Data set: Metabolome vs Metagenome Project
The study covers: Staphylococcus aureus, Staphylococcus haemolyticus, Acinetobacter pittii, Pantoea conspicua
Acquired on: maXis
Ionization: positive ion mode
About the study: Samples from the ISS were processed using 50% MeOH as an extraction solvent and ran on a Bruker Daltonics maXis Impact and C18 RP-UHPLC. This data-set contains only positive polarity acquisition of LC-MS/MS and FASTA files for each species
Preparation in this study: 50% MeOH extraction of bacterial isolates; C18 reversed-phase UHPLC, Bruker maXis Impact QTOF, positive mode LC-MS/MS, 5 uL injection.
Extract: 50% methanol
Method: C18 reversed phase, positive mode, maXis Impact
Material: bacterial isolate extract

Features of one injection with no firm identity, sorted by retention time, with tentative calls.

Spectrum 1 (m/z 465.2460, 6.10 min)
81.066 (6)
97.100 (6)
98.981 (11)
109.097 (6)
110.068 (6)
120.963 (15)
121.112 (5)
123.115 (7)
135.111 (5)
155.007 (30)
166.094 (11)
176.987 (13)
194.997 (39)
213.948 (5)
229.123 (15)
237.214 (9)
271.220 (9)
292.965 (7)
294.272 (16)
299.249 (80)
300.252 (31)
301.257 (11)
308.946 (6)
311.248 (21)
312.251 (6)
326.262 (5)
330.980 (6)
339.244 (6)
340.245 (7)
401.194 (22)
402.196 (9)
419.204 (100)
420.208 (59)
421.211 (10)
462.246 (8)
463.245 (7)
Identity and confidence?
Mass differences fit C2H6O to 419.204. Small ions: 97.100 C7H13+. Formula: undetermined. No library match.

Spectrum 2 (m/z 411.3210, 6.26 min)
107.082 (5)
109.100 (6)
112.076 (100) [C6H10NO+]
113.079 (9)
120.083 (5)
126.092 (8)
129.102 (14) [C6H13N2O+]
130.086 (22) [C6H12NO2+]
154.087 (14)
171.110 (5)
172.098 (33)
189.123 (76) [C8H17N2O3+]
190.125 (12)
282.277 (9) [C18H36NO+]
283.285 (4)
323.194 (5)
352.284 (5) [C21H38NO3+]
Best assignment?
Best ion formula, uncertain: C23H43N2O4+. Likely class: Carboxylic acids and derivatives. Confidence 0.71.

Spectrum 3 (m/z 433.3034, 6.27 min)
81.068 (1)
117.046 (1)
120.963 (1)
135.027 (1)
136.933 (1)
143.084 (1)
150.087 (3)
151.085 (2) [C8H11N2O+]
166.086 (1) [C9H12NO2+]
193.095 (4) [C10H13N2O2+]
194.078 (15) [C8H13NNaO3+]
209.127 (1) [C11H17N2O2+]
211.105 (7) [C8H16N2NaO3+]
212.107 (2)
242.827 (1)
262.035 (1)
267.123 (1)
361.917 (1)
391.198 (1)
406.951 (1)
423.175 (1)
431.322 (1)
433.304 (100) [C23H42N2NaO4+ precursor]
What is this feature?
C23H42N2NaO4+; most likely C23H42N2O4 as [M+Na]+. No structure assigned. Confidence 0.77.
